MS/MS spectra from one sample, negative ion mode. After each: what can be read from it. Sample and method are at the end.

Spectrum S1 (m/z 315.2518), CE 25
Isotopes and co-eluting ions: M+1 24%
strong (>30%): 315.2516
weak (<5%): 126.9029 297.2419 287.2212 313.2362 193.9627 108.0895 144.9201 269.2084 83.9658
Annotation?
Best ion formula, uncertain: C18H35O4-. tR 18.2 min.

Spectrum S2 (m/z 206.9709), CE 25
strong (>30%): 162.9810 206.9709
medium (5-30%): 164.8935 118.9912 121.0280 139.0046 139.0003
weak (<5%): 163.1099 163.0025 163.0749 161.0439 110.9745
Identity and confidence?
Reads as inorganic or metal-containing ion. Estimated probability 0.80. tR 18.2 min.

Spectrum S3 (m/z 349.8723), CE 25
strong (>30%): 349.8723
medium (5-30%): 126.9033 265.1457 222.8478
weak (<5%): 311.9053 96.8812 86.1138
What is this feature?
Reads as inorganic or metal-containing ion. Estimated probability 0.80. tR 18.2 min.

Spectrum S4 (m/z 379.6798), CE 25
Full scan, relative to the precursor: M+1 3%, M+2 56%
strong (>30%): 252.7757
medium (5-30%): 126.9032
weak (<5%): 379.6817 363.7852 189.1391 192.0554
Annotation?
Reads as inorganic or metal-containing ion. Estimated probability 0.65. tR 18.6 min.

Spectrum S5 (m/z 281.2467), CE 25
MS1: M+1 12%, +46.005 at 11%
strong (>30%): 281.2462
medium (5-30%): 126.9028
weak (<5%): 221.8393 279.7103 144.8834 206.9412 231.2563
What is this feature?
Best ion formula, uncertain: C18H33O2-. tR 18.6 min.

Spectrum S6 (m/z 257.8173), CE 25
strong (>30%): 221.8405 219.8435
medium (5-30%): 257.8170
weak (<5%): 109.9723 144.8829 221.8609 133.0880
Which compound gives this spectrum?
Reads as inorganic or metal-containing ion. Estimated probability 0.65. tR 18.4 min.

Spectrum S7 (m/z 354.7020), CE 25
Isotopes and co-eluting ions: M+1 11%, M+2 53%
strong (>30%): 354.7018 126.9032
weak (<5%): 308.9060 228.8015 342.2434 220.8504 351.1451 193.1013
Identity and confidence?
Reads as inorganic or metal-containing ion. Estimated probability 0.80. tR 18.2 min.

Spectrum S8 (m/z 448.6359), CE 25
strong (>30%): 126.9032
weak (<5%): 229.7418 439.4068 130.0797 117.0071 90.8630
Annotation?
Reads as inorganic or metal-containing ion. Estimated probability 0.65. tR 18.2 min.

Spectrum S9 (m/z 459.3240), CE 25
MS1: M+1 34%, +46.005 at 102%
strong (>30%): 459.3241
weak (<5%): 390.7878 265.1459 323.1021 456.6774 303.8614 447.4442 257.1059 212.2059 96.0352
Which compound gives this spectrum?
Best ion formula, uncertain: C32H43O2-. This ion alone may not settle the call. tR 18.1 min.

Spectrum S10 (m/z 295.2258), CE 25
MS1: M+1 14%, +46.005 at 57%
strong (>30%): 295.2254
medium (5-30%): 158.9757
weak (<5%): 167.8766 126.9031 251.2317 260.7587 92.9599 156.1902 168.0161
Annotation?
Best ion formula, uncertain: C18H31O3-. This ion alone may not settle the call. tR 18.4 min.

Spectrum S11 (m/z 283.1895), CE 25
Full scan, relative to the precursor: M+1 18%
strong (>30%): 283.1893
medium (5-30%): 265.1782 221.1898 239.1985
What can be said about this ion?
Likely formula C16H28O4 ([M-H]-, ion C16H27O4-). Class: Fatty Acyls. Estimated probability 0.99. tR 18.2 min.
Peak assignments: 221.1898 C15H25O-; 265.1782 C16H25O3-; 283.1893 C16H27O4- precursor

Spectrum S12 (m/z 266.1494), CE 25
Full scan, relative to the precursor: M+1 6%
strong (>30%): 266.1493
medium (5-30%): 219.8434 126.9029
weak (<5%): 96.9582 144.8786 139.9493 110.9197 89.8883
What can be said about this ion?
Best ion formula, uncertain: C12H25O4S-. What was isolated is the M+1 isotope of that ion. tR 18.2 min.

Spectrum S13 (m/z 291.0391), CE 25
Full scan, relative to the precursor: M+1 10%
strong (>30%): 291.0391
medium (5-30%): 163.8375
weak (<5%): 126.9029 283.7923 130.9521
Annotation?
Reads as inorganic or metal-containing ion. Estimated probability 0.65. tR 18.5 min.

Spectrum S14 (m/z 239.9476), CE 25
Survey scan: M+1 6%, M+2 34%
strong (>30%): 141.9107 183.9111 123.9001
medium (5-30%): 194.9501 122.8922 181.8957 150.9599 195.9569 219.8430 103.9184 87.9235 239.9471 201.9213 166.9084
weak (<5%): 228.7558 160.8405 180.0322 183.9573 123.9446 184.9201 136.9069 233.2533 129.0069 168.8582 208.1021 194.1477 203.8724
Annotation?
Reads as inorganic or metal-containing ion. Estimated probability 0.80. tR 18.7 min.

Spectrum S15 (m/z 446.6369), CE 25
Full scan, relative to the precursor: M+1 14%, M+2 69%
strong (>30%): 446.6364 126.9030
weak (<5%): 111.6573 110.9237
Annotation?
Reads as inorganic or metal-containing ion. This scan alone may not settle the call. Estimated probability 0.78. tR 18.3 min.

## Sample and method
MS platform: Thermo Q Exactive Plus Orbitrap
Study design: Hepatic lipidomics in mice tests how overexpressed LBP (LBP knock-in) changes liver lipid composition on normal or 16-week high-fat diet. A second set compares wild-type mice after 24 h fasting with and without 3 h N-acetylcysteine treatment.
Method: negative mode, reversed phase C18
Run type: pooled QC
This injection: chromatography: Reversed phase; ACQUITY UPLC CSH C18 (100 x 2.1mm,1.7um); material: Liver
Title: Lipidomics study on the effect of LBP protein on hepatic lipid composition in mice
